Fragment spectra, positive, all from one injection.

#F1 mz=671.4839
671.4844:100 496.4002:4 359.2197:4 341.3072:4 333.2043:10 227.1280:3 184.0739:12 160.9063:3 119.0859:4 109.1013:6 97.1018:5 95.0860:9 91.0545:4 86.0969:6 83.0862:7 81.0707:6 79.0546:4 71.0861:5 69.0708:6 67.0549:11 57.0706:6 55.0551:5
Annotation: Small ions: 119.0859 C9H11+, 109.1013 C8H13+, 97.1018 C7H13+, 95.0860 C7H11+, 91.0545 C7H7+, 86.0969 C5H12N+, 83.0862 C6H11+, 81.0707 C6H9+, 79.0546 C6H7+, 71.0861 C5H11+, 69.0708 C5H9+, 67.0549 C5H7+, 57.0706 C4H9+, 55.0551 C4H7+. Formula: undetermined. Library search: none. Retention 3.7 min.

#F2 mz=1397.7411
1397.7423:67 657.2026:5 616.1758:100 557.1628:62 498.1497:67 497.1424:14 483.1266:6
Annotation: Ion formula probably C64H119O28P2+. Another ion of the same compound would help confirm this. Much of the strong signal is not assigned to this ion. Retention 3.7 min.

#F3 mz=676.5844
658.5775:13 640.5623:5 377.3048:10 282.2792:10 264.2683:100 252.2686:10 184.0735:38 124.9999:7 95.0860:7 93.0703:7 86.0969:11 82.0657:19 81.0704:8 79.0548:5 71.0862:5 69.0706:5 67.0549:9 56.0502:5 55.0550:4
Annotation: Mass differences fit H2O to 658.5775. Small ions: 95.0860 C7H11+, 93.0703 C7H9+, 86.0969 C5H12N+, 82.0657 C5H8N+, 81.0704 C6H9+, 69.0706 C5H9+, 67.0549 C5H7+. Formula: undetermined. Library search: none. Retention 3.7 min.

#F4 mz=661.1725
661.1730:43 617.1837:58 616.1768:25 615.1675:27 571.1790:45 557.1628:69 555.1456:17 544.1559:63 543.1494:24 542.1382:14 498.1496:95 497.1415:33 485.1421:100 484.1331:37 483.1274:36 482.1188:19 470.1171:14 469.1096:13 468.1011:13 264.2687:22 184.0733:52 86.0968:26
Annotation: Mass differences fit CO2 to 617.1837, C6H8O6 to 485.1421. Small ions: 86.0968 C5H12N+. Tentative formulas, best first: C26H33N2O18+ (96% of fragment height). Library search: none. Retention 3.7 min.

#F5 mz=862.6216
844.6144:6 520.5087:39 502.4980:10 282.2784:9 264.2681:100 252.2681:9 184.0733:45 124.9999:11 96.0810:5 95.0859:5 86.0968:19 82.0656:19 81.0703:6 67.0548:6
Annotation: Small ions: 95.0859 C7H11+, 86.0968 C5H12N+, 82.0656 C5H8N+, 81.0703 C6H9+, 67.0548 C5H7+. Formula: undetermined. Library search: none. Retention 3.5 min.

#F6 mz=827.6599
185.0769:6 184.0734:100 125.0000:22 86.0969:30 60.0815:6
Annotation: Small ions: 86.0969 C5H12N+, 60.0815 C3H10N+. Formula: undetermined. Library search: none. Retention 3.6 min.

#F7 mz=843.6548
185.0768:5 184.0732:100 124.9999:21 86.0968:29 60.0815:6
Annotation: Small ions: 86.0968 C5H12N+, 60.0815 C3H10N+. Formula: undetermined. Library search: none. Retention 3.3 min.

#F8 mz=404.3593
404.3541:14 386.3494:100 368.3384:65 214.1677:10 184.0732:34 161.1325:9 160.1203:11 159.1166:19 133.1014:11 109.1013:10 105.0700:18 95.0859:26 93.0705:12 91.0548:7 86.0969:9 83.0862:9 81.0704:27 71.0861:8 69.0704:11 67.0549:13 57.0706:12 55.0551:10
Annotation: Mass differences fit H2O to 386.3494. Small ions: 161.1325 C12H17+, 159.1166 C12H15+, 133.1014 C10H13+, 109.1013 C8H13+, 105.0700 C8H9+, 95.0859 C7H11+, 93.0705 C7H9+, 91.0548 C7H7+, 86.0969 C5H12N+, 83.0862 C6H11+, 81.0704 C6H9+, 71.0861 C5H11+, 69.0704 C5H9+, 67.0549 C5H7+, 57.0706 C4H9+, 55.0551 C4H7+. Formula: undetermined. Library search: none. Retention 3.5 min.

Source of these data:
Species: Golden Syrian hamster
MS platform: Q Exactive Plus
Health: infected with Leishmania donovani
Treatment: antibiotics
Method: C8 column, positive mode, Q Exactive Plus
Material: spleen
Dataset: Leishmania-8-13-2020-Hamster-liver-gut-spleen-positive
